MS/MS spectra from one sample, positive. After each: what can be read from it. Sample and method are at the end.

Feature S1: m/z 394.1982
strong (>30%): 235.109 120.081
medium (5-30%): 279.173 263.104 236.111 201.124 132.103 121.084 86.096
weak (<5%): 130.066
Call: Likely formula C19H27N3O6 ([M+H]+, ion C19H28N3O6+). RT = 2.7 min.
Chance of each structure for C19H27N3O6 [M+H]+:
  Asp-Phe-Leu, CC(C)CC(NC(=O)C(Cc1ccccc1)NC(=O)C(N)CC(=O)O)C(=O)O 0.11
  Asp-Phe-Ile, CCC(C)C(NC(=O)C(Cc1ccccc1)NC(=O)C(N)CC(=O)O)C(=O)O 0.08
  none of these 0.81
Assigned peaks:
  86.096 C5H12N+
  120.081 C8H10N+
  130.066 C9H8N+
  132.103 C6H14NO2+
  201.124 C9H17N2O3+
  235.109 C12H15N2O3+
  263.104 C13H15N2O4+

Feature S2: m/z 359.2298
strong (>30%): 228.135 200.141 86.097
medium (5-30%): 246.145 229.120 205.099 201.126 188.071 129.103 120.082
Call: [M+H]+ of C16H30N4O5; a weak lead is Leu-Asn-Ile, CCC(C)C(NC(=O)C(CC(N)=O)NC(=O)C(N)CC(C)C)C(=O)O or something close to it. RT = 2.6 min.
Assigned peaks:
  86.097 C5H12N+
  120.082 C8H10N+
  129.103 C6H13N2O+
  188.071 C11H10NO2+
  200.141 C9H18N3O2+
  228.135 C10H18N3O3+
  229.120 C10H17N2O4+
  246.145 C10H20N3O4+

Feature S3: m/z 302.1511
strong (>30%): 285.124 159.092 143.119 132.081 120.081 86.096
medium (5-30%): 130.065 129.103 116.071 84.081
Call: [M+H]+ of C16H19N3O3; a weak lead is trp-pro, NC(Cc1c[nH]c2ccccc12)C(=O)N1CCCC1C(=O)O or something close to it. Class: Carboxylic acids and derivatives. RT = 2.5 min.
Chance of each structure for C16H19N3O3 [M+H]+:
  trp-pro, NC(Cc1c[nH]c2ccccc12)C(=O)N1CCCC1C(=O)O 0.60
  none of these 0.40
Assigned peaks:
  84.081 C5H10N+
  86.096 C5H12N+
  116.071 C5H10NO2+
  120.081 C8H10N+
  129.103 C6H13N2O+
  130.065 C9H8N+
  132.081 C9H10N+
  143.119 C7H15N2O+
  159.092 C10H11N2+
  285.124 C16H17N2O3+

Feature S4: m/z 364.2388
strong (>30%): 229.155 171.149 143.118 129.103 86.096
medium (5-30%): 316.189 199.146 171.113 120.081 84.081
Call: Fragments with one fitting formula: 120.081 C8H10N+, 86.096 C5H12N+, 84.081 C5H10N+. Possible markers: 120.081 (phenylalanine immonium), 86.096 (leucine or isoleucine immonium), 84.081 (lysine or pipecolate immonium). No confident formula. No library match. RT = 2.6 min

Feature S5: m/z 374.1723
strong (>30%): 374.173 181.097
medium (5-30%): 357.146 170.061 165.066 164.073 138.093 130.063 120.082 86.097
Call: Likely formula C19H23N3O5 ([M+H]+, ion C19H24N3O5+). RT = 2.9 min.
Assigned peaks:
  86.097 C5H12N+
  138.093 C8H12NO+
  165.066 C8H9N2O2+
  170.061 C11H8NO+
  181.097 C9H13N2O2+
  357.146 C19H21N2O5+
  374.173 precursor

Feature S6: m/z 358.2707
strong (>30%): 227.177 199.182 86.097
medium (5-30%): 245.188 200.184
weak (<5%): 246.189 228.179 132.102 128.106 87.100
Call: Likely formula C18H35N3O4 ([M+H]+, ion C18H36N3O4+). RT = 2.7 min.
Chance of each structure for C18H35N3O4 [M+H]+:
  Leu-leu-leu, CC(C)CC(N)C(=O)NC(CC(C)C)C(=O)NC(CC(C)C)C(=O)O 0.15
  Ile-Ile-Ile, CCC(C)C(N)C(=O)NC(C(=O)NC(C(=O)O)C(C)CC)C(C)CC 0.04
  none of these 0.81
Assigned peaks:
  86.097 C5H12N+
  199.182 C11H23N2O+
  227.177 C12H23N2O2+
  245.188 C12H25N2O3+

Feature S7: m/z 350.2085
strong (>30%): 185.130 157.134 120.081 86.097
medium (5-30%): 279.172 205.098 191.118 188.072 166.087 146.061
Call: [M+H]+ of C18H27N3O4; a weak lead is Ala-Leu-Phe, CC(C)CC(NC(=O)C(C)N)C(=O)NC(Cc1ccccc1)C(=O)O or something close to it. Class: Polypeptides. RT = 2.7 min.
Chance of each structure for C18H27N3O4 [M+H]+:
  Ala-Leu-Phe, CC(C)CC(NC(=O)C(C)N)C(=O)NC(Cc1ccccc1)C(=O)O 0.40
  Ala-Ile-Phe, CCC(C)C(NC(=O)C(C)N)C(=O)NC(Cc1ccccc1)C(=O)O 0.04
  Ala-Phe-Leu, CC(C)CC(NC(=O)C(Cc1ccccc1)NC(=O)C(C)N)C(=O)O 0.03
  none of these 0.53
Assigned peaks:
  86.097 C5H12N+
  120.081 C8H10N+
  146.061 C9H8NO+
  157.134 C8H17N2O+
  166.087 C9H12NO2+
  188.072 C11H10NO2+
  191.118 C11H15N2O+
  205.098 C11H13N2O2+
  279.172 C15H23N2O3+

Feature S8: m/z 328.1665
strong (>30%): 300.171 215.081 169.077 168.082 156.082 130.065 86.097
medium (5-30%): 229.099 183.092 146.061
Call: Likely formula C18H21N3O3 ([M+H]+, ion C18H22N3O3+). RT = 2.8 min.
Chance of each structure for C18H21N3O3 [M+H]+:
  CC(C)C1NCC2c3[nH]c4ccccc4c3CC(C(=O)O)N2C1=O (in silico) 0.12
  none of these 0.88
Assigned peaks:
  86.097 C5H12N+
  130.065 C9H8N+
  146.061 C9H8NO+
  156.082 C11H10N+
  168.082 C12H10N+
  169.077 C11H9N2+
  183.092 C12H11N2+
  229.099 C13H13N2O2+
  300.171 C17H22N3O2+

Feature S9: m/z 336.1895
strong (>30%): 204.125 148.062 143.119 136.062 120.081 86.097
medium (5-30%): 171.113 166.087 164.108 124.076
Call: Likely formula C17H25N3O4 ([M+H]+, ion C17H26N3O4+). RT = 2.7 min.
Chance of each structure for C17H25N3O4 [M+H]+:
  Gly-Leu-Phe, CC(C)CC(NC(=O)CN)C(=O)NC(Cc1ccccc1)C(=O)O 0.09
  Gly-Phe-Leu, CC(C)CC(NC(=O)C(Cc1ccccc1)NC(=O)CN)C(=O)O 0.04
  none of these 0.87
Assigned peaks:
  86.097 C5H12N+
  120.081 C8H10N+
  124.076 C7H10NO+
  143.119 C7H15N2O+
  164.108 C10H14NO+
  166.087 C9H12NO2+
  171.113 C8H15N2O2+
  204.125 C12H16N2O+•

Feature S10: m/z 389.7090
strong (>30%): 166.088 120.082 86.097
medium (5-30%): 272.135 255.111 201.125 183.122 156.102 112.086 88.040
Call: Fragments with one fitting formula: 166.088 C9H12NO2+, 120.082 C8H10N+, 112.086 C5H10N3+, 88.040 C3H6NO2+, 86.097 C5H12N+. Possible markers: 120.082 (phenylalanine immonium), 86.097 (leucine or isoleucine immonium). No confident formula. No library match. RT = 2.7 min

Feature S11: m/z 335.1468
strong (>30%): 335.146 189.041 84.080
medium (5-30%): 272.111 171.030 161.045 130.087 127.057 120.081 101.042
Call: Tentatively Lipoyllysine, NC(CCCCNC(=O)CCCCC1CCSS1)C(=O)O (C14H26N2O3S2, [M+H]+). Class: Dithiolanes. RT = 2.7 min.
Chance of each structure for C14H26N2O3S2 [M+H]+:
  Lipoyllysine, NC(CCCCNC(=O)CCCCC1CCSS1)C(=O)O 0.60
  6-amino-2-[5-(dithiolan-3-yl)pentanoylamino]hexanoic acid, NCCCCC(NC(=O)CCCCC1CCSS1)C(=O)O 0.05
  none of these 0.35
Assigned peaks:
  84.080 C5H10N+
  101.042 C5H9S+
  120.081 C8H10N+
  130.087 C6H12NO2+
  161.045 C7H13S2+
  171.030 C8H11S2+
  189.041 C8H13OS2+
  335.146 precursor

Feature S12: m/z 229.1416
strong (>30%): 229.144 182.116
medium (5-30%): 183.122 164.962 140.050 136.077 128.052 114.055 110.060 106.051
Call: No confident formula. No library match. RT = 2.9 min

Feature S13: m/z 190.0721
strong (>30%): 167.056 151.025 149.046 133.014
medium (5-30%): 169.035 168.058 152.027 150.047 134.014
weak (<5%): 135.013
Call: Reads as siloxane background ion. RT = 2.7 min

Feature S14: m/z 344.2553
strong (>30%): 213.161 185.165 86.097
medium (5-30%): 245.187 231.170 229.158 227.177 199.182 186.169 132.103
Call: [M+H]+ of C17H33N3O4; a weak lead is Val-Leu-Ile, CCC(C)C(NC(=O)C(CC(C)C)NC(=O)C(N)C(C)C)C(=O)O or something close to it. Class: Polypeptides. RT = 2.6 min.
Assigned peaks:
  86.097 C5H12N+
  132.103 C6H14NO2+
  185.165 C10H21N2O+
  199.182 C11H23N2O+
  213.161 C11H21N2O2+
  227.177 C12H23N2O2+
  229.158 C14H19N3+•
  231.170 C11H23N2O3+
  245.187 C12H25N2O3+

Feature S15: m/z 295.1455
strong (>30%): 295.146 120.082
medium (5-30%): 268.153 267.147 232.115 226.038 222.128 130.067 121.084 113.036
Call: Best ion formula, uncertain: C18H19N2O2+. RT = 3.0 min.
Assigned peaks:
  120.082 C8H10N+
  222.128 C16H16N+
  295.146 precursor

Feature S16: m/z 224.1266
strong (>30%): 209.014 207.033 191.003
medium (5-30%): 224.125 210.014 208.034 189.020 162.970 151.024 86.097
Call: The ion is C10H19NNaO3+. This ion alone may not settle the call. Some main peaks are unassigned, so the spectrum may be mixed. RT = 2.9 min

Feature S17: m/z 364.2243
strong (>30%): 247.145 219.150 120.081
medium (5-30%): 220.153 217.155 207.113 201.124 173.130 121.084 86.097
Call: [M+H]+ of C19H29N3O4; a weak lead is Val-Phe-Val, CC(C)C(N)C(=O)NC(Cc1ccccc1)C(=O)NC(C(=O)O)C(C)C or something close to it. Class: Polypeptides. RT = 2.6 min.
Chance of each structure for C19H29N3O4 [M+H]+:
  Phe-Val-Val, CC(C)C(NC(=O)C(NC(=O)C(N)Cc1ccccc1)C(C)C)C(=O)O 0.30
  Val-Phe-Val, CC(C)C(N)C(=O)NC(Cc1ccccc1)C(=O)NC(C(=O)O)C(C)C 0.05
  none of these 0.65
Assigned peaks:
  86.097 C5H12N+
  120.081 C8H10N+
  173.130 C8H17N2O2+
  201.124 C9H17N2O3+
  207.113 C11H15N2O2+
  217.155 C10H21N2O3+
  219.150 C13H19N2O+
  247.145 C14H19N2O2+

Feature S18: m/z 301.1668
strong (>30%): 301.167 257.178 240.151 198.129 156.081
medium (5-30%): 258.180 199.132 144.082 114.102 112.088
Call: Best ion formula, uncertain: C16H21N4O2+. RT = 2.8 min.
Assigned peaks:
  112.088 C5H10N3+
  114.102 C5H12N3+
  144.082 C10H10N+
  156.081 C11H10N+
  198.129 C14H16N+
  240.151 C15H18N3+
  257.178 C15H21N4+
  301.167 precursor

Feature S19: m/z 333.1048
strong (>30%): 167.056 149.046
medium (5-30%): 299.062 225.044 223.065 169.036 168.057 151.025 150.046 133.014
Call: Reads as siloxane background ion. RT = 2.7 min

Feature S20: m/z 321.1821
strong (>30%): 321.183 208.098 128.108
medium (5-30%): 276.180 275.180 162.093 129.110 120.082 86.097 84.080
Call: Likely formula C17H24N2O4 ([M+H]+, ion C17H25N2O4+). This scan alone may not settle the call. RT = 2.8 min.
Assigned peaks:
  84.080 C5H10N+
  86.097 C5H12N+
  128.108 C7H14NO+
  208.098 C11H14NO3+
  321.183 precursor

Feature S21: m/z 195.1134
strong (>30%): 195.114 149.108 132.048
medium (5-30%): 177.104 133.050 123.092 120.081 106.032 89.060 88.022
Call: Likely formula C10H14N2O2 ([M+H]+, ion C10H15N2O2+). RT = 2.6 min

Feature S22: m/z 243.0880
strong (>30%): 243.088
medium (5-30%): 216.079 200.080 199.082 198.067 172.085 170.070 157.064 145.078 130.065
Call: Tentatively lumichrome, Cc1cc2nc3[nH]c(=O)[nH]c(=O)c3nc2cc1C (C12H10N4O2, [M+H]+). RT = 2.8 min

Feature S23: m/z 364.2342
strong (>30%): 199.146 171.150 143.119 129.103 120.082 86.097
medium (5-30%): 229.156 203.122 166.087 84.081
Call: Fragments with one fitting formula: 171.150 C9H19N2O+, 129.103 C6H13N2O+, 120.082 C8H10N+, 86.097 C5H12N+, 84.081 C5H10N+. Possible markers: 120.082 (phenylalanine immonium), 86.097 (leucine or isoleucine immonium), 84.081 (lysine or pipecolate immonium). No confident formula. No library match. RT = 2.6 min

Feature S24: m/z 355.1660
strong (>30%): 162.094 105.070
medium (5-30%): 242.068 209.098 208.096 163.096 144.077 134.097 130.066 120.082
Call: Best ion formula, uncertain: C20H23N2O4+. RT = 3.0 min

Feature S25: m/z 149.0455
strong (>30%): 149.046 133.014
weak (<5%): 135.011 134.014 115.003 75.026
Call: Likely formula C6H12S2 ([M+H]+, ion C6H13S2+). RT = 2.7 min.
Chance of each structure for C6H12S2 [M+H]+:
  2,2-dimethyl-1,3-dithiane, CC1(C)SCCCS1 0.28
  Allyl propyl disulfide, C=CCSSCCC 0.07
  1-Propenyl propyl disulfide, CC=CSSCCC 0.04
  none of these 0.61
Assigned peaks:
  75.026 C3H7S+
  133.014 C5H9S2+
  149.046 precursor

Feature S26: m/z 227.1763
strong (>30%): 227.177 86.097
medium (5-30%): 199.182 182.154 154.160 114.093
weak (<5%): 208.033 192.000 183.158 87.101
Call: Likely formula C12H22N2O2 ([M+H]+, ion C12H23N2O2+). Class: Carboxylic acids and derivatives. This scan alone may not settle the call. RT = 2.9 min.
Chance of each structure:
  Cyclo(L-leucyl-leucyl), CC(C)CC1NC(=O)C(CC(C)C)NC1=O as [M+H]+ 0.18
  Cyclo-(Leu-Ile), CCC(C)C1N=C(O)C(CC(C)C)N=C1O as [M+H]+ 0.16
  Leucylleucine, CC(C)CC(N)C(=O)NC(CC(C)C)C(=O)O as [M+H-H2O]+ 0.06
  none of these 0.60
Assigned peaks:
  86.097 C5H12N+
  154.160 C10H20N+
  182.154 C11H20NO+
  199.182 C11H23N2O+
  227.177 precursor

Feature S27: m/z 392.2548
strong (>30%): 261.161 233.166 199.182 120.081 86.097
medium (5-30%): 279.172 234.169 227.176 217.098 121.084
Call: [M+H]+ of C21H33N3O4; a weak lead is Leu-Ile-Phe, CCC(C)C(NC(=O)C(N)CC(C)C)C(=O)NC(Cc1ccccc1)C(=O)O or something close to it. Class: Polypeptides. RT = 2.8 min.
Chance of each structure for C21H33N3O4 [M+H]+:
  Leu-Leu-Phe, CC(C)CC(N)C(=O)NC(CC(C)C)C(=O)NC(Cc1ccccc1)C(=O)O 0.14
  Ile-Leu-Phe, CCC(C)C(N)C(=O)NC(CC(C)C)C(=O)NC(Cc1ccccc1)C(=O)O 0.05
  Ile-Ile-Phe, CCC(C)C(N)C(=O)NC(C(=O)NC(Cc1ccccc1)C(=O)O)C(C)CC 0.04
  Leu-Ile-Phe, CCC(C)C(NC(=O)C(N)CC(C)C)C(=O)NC(Cc1ccccc1)C(=O)O 0.03
  none of these 0.74
Assigned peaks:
  86.097 C5H12N+
  120.081 C8H10N+
  199.182 C11H23N2O+
  217.098 C12H13N2O2+
  227.176 C12H23N2O2+
  233.166 C14H21N2O+
  261.161 C15H21N2O2+
  279.172 C15H23N2O3+

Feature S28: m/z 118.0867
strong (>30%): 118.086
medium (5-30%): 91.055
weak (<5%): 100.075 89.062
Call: The ion is C5H12NO2+. RT = 3.0 min

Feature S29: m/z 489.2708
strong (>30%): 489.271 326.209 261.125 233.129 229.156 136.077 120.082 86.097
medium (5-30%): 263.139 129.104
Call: [M+H]+ of C25H36N4O6; a weak lead is CC(C)CC(N)C(=O)N1CCCC1C(=O)NC(Cc1ccc(O)cc1)C(=O)N1CCCC1C(=O)O or something close to it. Class: Polypeptides. RT = 2.6 min.
Assigned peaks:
  86.097 C5H12N+
  120.082 C8H10N+
  129.104 C6H13N2O+
  136.077 C8H10NO+
  229.156 C11H21N2O3+
  233.129 C13H17N2O2+
  261.125 C14H17N2O3+
  263.139 C14H19N2O3+
  326.209 C16H28N3O4+
  489.271 precursor

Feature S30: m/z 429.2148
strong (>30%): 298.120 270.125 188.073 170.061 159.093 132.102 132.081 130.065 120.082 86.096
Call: Likely formula C22H28N4O5 ([M+H]+, ion C22H29N4O5+). RT = 2.9 min.
Assigned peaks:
  86.096 C5H12N+
  130.065 C9H8N+
  132.081 C9H10N+
  132.102 C6H14NO2+
  159.093 C10H11N2+
  170.061 C11H8NO+
  270.125 C15H16N3O2+
  298.120 C16H16N3O3+

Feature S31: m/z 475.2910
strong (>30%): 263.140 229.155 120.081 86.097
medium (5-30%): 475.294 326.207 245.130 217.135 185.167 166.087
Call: Best ion formula, uncertain: C25H39N4O5+. RT = 2.8 min.
Assigned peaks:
  86.097 C5H12N+
  120.081 C8H10N+
  166.087 C9H12NO2+
  217.135 C13H17N2O+
  229.155 C11H21N2O3+
  245.130 C14H17N2O2+
  263.140 C14H19N2O3+
  326.207 C16H28N3O4+
  475.294 precursor

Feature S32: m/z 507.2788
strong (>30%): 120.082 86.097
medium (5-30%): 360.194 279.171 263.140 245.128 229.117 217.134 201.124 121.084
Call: Fragments with one fitting formula: 120.082 C8H10N+, 86.097 C5H12N+. Possible markers: 120.082 (phenylalanine immonium), 86.097 (leucine or isoleucine immonium). No confident formula. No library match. RT = 2.8 min

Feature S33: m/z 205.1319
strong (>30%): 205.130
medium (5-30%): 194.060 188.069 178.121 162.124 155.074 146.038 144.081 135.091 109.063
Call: Mass differences fit HCN to 178.121. Fragments with one fitting formula: 144.081 C10H10N+. No confident formula. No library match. RT = 3.0 min

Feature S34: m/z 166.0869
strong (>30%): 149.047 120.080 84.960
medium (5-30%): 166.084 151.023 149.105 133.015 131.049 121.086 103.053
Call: The ion is C9H12NO2+. Possibly formed in the source. Some main peaks are unassigned, so the spectrum may be mixed. RT = 3.0 min

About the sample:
MS platform: maXis
This injection: method: maXis; run type: blank
Study: UCSF E lenta cultures of 30 isolates
